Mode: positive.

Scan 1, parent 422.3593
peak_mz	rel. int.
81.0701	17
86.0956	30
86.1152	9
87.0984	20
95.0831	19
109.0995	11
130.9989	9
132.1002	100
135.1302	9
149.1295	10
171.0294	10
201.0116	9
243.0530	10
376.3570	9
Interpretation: Tentative composition C26H48NO3+. Class: Carboxylic acids and derivatives. RT 8.4 min.

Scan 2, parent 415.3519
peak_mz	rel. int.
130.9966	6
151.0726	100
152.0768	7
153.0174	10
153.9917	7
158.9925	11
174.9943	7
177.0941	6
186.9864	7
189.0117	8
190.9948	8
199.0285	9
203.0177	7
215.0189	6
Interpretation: Tentative composition C28H47O2+. This scan alone may not settle the call. Much of the strong signal is not assigned to this ion. RT 8.5 min.

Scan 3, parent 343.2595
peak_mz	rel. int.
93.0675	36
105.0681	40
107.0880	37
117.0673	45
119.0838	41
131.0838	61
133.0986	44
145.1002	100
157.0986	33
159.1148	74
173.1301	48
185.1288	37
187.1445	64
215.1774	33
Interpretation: A weak lead: FA 22:6 methyl ester, C23H34O2, [M+H]+. RT 8.6 min.

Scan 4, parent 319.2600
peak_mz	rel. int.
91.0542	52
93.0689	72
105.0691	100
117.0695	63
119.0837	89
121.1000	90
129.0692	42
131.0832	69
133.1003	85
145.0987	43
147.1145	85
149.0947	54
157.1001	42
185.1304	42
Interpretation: A weak lead: FA 20:4 methyl ester, C21H34O2, [M+H]+. RT 8.7 min.

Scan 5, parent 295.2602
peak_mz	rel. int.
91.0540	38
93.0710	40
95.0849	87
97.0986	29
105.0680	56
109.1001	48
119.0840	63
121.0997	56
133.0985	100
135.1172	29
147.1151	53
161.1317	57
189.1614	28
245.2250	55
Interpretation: The ion is C19H35O2+. Class: Fatty Acyls. RT 8.8 min.

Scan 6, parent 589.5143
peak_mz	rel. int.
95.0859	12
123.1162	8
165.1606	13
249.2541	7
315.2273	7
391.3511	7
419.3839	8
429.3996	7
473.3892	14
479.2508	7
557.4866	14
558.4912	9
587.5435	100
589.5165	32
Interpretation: The ion is C38H69O4+. This scan alone may not settle the call. Much of the strong signal is not assigned to this ion. RT 8.9 min.

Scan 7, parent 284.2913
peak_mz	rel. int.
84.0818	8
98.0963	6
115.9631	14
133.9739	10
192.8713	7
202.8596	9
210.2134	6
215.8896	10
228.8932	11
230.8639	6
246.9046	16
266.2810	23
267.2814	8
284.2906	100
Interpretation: Tentative composition C18H38NO+. This scan alone may not settle the call. RT 9.1 min.

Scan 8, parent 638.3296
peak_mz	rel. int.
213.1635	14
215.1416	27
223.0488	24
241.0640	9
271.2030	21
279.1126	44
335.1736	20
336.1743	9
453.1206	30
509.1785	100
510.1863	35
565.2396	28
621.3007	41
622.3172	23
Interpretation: Tentative composition C33H54NO7P2+. RT 9.1 min.
Possible structures for C33H50O7P2 [M+NH4]+ (probability): CC(C)(C)c1ccc(OP2OCC3(CO2)COP(=O)(Oc2ccc(C(C)(C)C)cc2C(C)(C)C)OC3)c(C(C)(C)C)c1, p=0.12; not listed, p=0.88

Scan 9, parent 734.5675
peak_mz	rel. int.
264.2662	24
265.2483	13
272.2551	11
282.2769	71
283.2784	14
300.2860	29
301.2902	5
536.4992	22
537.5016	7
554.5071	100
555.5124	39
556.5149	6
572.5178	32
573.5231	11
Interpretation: Tentative composition C40H80NO10+. This scan alone may not settle the call. RT 9.2 min.

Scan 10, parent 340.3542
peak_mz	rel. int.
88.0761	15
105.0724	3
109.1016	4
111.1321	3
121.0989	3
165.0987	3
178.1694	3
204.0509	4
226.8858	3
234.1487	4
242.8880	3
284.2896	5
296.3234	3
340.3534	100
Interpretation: Tentative composition C22H46NO+. This scan alone may not settle the call. RT 9.3 min.

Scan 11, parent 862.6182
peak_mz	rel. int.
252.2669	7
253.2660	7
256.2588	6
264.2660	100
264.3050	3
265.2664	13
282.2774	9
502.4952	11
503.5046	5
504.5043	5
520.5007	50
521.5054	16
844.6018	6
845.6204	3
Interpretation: Probably Hex2Cer 34:1;O2, C46H87NO13, as [M+H]+. This scan alone may not settle the call. RT 9.4 min.

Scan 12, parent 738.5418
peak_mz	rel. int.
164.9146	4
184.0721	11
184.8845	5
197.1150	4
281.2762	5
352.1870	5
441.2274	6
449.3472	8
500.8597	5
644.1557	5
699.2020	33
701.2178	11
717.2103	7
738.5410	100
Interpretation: Tentative composition C42H77NO7P+. This scan alone may not settle the call. RT 9.5 min.

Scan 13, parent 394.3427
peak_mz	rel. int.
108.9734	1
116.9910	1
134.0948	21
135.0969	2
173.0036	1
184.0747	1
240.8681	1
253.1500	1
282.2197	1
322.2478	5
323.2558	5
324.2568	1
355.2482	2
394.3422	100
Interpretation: Ion C28H44N+, likely [M+H]+ of C28H43N; structure open. Class: Benzene and substituted derivatives. This scan alone may not settle the call. RT 9.7 min.
Possible structures for C28H43N [M+H]+ (probability): DODPA, CC(C)(C)CC(C)(C)c1ccc(Nc2ccc(C(C)(C)CC(C)(C)C)cc2)cc1, p=0.30; CCCCCC(C)(C)c1ccc(Nc2ccc(C(C)(C)CCCCC)cc2)cc1, p=0.10; CCC(C)(C)C(C)(C)c1ccc(Nc2ccc(C(C)(C)C(C)(C)CC)cc2)cc1, p=0.04; not listed, p=0.56

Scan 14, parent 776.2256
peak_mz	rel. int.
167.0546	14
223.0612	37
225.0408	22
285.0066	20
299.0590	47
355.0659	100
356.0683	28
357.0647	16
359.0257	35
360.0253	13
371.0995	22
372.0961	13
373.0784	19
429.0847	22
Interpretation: Reads as siloxane background ion. RT 9.7 min.

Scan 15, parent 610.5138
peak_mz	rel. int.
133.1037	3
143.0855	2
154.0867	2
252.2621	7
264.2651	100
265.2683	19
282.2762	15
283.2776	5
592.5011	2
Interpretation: Probably Cer 40:7;O2, C40H67NO3, as [M+H]+. RT 9.9 min.

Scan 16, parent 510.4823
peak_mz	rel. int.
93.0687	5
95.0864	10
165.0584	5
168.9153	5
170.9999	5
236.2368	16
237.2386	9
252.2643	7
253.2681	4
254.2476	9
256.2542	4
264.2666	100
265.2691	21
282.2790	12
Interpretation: Probably Cer 32:1;O2, C32H63NO3, as [M+H]+. RT 10.0 min.

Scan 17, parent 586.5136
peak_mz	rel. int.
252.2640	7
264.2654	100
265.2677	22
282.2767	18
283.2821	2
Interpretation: A weak lead: Cer 38:5;O2, C38H67NO3, [M+H]+. RT 10.0 min.

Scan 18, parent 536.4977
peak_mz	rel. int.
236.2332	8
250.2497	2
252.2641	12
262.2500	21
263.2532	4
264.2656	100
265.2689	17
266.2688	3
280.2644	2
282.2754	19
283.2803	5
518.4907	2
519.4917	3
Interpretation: A weak lead: Cer 34:2;O2, C34H65NO3, [M+H]+. RT 10.0 min.

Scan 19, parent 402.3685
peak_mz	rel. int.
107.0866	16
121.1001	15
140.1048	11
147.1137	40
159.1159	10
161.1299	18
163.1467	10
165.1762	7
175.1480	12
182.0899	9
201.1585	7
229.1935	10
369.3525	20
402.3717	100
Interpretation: The ion is C27H48NO+. This scan alone may not settle the call. RT 10.1 min.

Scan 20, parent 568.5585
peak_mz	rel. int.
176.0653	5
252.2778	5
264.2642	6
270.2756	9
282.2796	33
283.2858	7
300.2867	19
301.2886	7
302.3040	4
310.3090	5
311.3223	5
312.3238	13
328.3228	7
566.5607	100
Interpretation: Tentative composition C36H74NO3+. This scan alone may not settle the call. RT 10.1 min.

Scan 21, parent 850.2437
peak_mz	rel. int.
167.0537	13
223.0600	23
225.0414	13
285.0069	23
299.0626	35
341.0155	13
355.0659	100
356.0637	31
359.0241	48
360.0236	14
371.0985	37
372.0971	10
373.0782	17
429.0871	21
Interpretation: Reads as siloxane background ion. This scan alone may not settle the call. RT 10.1 min.

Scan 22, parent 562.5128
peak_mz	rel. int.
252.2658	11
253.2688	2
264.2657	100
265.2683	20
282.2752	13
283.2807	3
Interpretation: A weak lead: Cer 36:3;O2, C36H67NO3, [M+H]+. RT 10.1 min.

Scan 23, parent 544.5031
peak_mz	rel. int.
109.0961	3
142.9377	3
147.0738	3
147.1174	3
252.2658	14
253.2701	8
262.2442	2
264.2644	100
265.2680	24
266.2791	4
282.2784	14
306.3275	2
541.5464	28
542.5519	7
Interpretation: The ion is C36H66NO2+. This scan alone may not settle the call. Much of the strong signal is not assigned to this ion. RT 10.1 min.

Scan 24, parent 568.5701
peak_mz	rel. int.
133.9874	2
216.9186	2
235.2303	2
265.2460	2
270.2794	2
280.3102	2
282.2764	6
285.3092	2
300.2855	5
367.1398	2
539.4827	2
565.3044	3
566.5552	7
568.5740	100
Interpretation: Tentative formulas, best first: C36H74NO3+ 0.38. RT 10.4 min.

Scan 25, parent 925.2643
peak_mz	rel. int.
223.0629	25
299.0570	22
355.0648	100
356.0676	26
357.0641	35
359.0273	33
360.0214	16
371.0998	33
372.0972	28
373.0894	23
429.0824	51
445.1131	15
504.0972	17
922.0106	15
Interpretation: Reads as siloxane background ion. This scan alone may not settle the call. RT 10.5 min.

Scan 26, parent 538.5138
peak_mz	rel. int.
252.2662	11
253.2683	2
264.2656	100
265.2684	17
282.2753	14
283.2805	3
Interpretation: Probably Cer 34:1;O2, C34H67NO3, as [M+H]+. This scan alone may not settle the call. RT 10.5 min.

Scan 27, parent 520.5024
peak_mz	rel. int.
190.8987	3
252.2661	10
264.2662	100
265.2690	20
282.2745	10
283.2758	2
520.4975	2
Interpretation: Probably Cer 34:1;O2, C34H67NO3, as [M+H-H2O]+. RT 10.5 min.

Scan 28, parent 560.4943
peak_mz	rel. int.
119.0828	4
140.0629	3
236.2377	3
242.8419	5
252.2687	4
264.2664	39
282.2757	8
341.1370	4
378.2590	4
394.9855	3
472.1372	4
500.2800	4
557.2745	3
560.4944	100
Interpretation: Probably Cer 34:1;O2, C34H67NO3, as [M+Na]+. This ion alone may not settle the call. RT 10.5 min.

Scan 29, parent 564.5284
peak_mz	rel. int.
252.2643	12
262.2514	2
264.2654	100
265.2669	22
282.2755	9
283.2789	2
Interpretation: Ion C36H70NO3+, likely [M+H]+ of C36H69NO3; structure open. RT 10.5 min.

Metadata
Species: Mus musculus
Instrument: impact
Sample: material: caecum tissue; health: healthy; extract: methanol-water (1:1); method: C18 RP-UHPLC, Bruker Maxis Impact, positive ESI
Title: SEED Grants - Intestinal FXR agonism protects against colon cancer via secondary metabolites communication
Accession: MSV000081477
